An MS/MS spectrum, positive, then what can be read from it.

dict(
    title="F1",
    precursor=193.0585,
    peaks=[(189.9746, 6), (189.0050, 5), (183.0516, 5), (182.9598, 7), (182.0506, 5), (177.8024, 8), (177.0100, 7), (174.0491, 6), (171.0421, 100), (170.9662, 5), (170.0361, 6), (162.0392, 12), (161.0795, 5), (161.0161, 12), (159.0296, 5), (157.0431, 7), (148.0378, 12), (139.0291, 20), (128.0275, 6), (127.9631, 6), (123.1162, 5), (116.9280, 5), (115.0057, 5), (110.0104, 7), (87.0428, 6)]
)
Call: Losses from the precursor: CH3NO to 148.0378. Fragments with one fitting formula: 87.0428 C4H7O2+. No formula scored well. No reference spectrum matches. tR 36 s.

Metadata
Source: Citrus sinensis
Acquired on: maXis 4G
Preparation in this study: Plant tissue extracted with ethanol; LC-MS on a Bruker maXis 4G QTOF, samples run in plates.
Sample: strain: Hamlin; genotype: rootstock: Swingle; hlb disease rating: 1; material: Budwood
Data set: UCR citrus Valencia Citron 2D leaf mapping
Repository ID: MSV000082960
